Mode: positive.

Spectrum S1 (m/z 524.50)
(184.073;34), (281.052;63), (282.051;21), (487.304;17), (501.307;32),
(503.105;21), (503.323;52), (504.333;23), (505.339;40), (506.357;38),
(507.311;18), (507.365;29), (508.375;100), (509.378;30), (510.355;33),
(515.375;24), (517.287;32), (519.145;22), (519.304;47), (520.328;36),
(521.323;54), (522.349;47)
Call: Likely siloxane background ion. A better scan would help confirm this. Retention time: 18.9 min.

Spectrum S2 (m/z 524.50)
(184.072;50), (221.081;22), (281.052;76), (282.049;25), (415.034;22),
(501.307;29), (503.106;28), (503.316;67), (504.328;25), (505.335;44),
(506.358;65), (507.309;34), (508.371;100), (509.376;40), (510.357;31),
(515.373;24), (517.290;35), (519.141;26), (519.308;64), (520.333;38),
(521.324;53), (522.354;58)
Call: Likely siloxane background ion. A better scan would help confirm this. Retention time: 18.9 min.

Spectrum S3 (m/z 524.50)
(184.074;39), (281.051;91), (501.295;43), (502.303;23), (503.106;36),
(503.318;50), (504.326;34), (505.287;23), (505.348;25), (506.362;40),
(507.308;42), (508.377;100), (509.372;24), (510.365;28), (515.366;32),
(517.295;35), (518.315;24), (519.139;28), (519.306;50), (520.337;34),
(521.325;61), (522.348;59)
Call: Likely siloxane background ion. A better scan would help confirm this. Retention time: 18.9 min.

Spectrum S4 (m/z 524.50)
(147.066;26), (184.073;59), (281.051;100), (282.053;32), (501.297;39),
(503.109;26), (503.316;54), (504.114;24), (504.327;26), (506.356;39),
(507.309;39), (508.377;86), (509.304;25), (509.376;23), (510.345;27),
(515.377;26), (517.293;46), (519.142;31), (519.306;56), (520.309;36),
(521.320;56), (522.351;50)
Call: Likely siloxane background ion. A better scan would help confirm this. Retention time: 18.9 min.

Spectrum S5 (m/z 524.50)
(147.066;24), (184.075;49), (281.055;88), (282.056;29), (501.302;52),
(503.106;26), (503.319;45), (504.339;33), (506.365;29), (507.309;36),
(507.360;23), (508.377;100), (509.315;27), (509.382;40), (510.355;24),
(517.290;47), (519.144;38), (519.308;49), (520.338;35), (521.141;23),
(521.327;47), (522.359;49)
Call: Likely siloxane background ion. A better scan would help confirm this. Retention time: 18.9 min.

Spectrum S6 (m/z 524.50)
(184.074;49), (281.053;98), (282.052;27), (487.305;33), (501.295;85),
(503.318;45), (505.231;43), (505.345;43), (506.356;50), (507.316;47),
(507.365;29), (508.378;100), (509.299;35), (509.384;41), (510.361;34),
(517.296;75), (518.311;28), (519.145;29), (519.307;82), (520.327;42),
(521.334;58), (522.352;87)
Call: Likely siloxane background ion. A better scan would help confirm this. Retention time: 18.9 min.

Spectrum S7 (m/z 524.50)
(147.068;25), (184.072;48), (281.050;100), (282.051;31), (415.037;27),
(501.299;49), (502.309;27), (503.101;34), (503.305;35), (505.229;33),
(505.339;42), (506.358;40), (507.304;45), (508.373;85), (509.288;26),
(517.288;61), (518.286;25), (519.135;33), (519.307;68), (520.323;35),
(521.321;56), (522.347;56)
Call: Likely siloxane background ion. A better scan would help confirm this. Retention time: 18.9 min.

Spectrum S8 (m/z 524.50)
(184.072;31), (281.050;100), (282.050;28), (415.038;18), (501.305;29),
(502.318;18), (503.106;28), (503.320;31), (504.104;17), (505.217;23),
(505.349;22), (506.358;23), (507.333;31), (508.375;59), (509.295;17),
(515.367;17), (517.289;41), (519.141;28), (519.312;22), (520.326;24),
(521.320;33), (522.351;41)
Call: Likely siloxane background ion. A better scan would help confirm this. Retention time: 19.0 min.

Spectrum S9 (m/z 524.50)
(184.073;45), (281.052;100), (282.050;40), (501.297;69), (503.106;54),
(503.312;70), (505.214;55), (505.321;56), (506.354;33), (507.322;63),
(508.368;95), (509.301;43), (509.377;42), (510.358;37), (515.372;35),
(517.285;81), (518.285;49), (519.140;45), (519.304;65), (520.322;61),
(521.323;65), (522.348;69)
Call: Likely siloxane background ion. A better scan would help confirm this. Retention time: 19.0 min.

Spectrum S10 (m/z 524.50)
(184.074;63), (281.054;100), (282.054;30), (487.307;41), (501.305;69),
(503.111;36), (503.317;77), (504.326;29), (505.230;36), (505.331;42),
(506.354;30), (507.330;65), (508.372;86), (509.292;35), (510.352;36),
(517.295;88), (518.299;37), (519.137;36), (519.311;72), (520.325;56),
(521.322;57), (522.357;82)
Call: Likely siloxane background ion. A better scan would help confirm this. Retention time: 19.0 min.

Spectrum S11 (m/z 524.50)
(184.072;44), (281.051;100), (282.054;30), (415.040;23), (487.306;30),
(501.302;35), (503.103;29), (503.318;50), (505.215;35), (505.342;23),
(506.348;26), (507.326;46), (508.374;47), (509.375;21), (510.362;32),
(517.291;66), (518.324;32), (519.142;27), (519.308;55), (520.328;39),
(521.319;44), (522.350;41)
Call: Likely siloxane background ion. A better scan would help confirm this. Retention time: 19.0 min.

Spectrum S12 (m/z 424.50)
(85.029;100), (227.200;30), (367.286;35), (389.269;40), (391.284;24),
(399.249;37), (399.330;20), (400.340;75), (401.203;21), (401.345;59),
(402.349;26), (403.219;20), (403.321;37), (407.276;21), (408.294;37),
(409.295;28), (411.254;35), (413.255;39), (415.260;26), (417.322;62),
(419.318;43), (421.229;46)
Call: Likely siloxane background ion. A better scan would help confirm this. Retention time: 19.0 min.

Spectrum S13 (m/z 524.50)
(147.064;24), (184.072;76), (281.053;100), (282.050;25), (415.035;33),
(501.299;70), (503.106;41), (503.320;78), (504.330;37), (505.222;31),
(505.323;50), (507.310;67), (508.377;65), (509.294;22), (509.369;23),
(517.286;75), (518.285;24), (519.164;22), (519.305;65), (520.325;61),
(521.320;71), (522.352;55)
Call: Likely siloxane background ion. A better scan would help confirm this. Retention time: 19.0 min.

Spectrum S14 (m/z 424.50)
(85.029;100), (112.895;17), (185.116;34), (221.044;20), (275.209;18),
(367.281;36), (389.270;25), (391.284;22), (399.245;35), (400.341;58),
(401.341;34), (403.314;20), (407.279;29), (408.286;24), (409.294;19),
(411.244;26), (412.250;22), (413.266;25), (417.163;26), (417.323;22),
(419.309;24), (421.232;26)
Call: Likely siloxane background ion. A better scan would help confirm this. Retention time: 19.0 min.

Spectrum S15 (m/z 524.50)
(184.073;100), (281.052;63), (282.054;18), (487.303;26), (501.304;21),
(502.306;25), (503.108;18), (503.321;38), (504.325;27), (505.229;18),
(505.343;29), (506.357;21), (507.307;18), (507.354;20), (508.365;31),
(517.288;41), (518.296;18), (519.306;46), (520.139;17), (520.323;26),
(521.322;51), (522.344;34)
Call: Likely siloxane background ion. A better scan would help confirm this. Retention time: 19.0 min.

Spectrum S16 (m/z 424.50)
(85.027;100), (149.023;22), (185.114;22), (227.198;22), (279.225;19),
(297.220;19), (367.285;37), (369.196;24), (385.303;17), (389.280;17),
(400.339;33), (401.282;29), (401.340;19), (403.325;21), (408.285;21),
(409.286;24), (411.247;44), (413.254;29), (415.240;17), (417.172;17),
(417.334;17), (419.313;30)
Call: Likely siloxane background ion. A better scan would help confirm this. Retention time: 19.0 min.

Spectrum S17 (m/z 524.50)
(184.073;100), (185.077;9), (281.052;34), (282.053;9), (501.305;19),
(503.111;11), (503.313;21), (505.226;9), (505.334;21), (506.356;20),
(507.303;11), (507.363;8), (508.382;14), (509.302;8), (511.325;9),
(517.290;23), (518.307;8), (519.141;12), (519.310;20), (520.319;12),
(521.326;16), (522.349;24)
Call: Likely siloxane background ion. A better scan would help confirm this. Retention time: 19.0 min.

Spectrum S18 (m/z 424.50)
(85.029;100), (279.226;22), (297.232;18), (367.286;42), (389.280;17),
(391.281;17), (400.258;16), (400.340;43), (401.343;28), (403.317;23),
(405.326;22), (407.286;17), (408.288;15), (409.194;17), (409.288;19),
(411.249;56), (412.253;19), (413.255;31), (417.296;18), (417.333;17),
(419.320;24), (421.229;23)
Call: Likely siloxane background ion. A better scan would help confirm this. Retention time: 19.0 min.

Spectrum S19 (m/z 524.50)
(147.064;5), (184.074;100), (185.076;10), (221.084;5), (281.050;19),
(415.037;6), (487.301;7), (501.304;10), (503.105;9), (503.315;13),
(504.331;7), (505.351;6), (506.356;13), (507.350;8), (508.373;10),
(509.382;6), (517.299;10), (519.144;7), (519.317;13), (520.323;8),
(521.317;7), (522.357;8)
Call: Likely siloxane background ion. A better scan would help confirm this. Retention time: 19.0 min.

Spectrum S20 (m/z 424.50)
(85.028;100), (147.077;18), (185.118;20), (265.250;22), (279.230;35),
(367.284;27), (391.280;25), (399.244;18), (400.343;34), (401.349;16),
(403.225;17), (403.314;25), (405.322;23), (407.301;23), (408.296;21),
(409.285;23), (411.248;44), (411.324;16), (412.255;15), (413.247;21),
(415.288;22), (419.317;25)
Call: Likely siloxane background ion. A better scan would help confirm this. Retention time: 19.1 min.

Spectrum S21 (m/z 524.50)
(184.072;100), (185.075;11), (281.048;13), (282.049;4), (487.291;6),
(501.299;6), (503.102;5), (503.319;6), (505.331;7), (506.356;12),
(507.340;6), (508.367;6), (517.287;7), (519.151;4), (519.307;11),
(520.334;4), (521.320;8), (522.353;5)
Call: Likely siloxane background ion. A better scan would help confirm this. Retention time: 19.1 min.

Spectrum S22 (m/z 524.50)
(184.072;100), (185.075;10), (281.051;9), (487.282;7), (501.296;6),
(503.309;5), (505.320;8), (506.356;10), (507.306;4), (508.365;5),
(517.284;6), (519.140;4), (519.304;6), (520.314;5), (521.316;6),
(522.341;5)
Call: Likely siloxane background ion. A better scan would help confirm this. Retention time: 19.1 min.

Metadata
Source: Homo sapiens
Mass spectrometer: TripleTOF 5600+
Clinical group: NASH with hepatocellular carcinoma
Material: serum
Method: SWATH positive mode
Study: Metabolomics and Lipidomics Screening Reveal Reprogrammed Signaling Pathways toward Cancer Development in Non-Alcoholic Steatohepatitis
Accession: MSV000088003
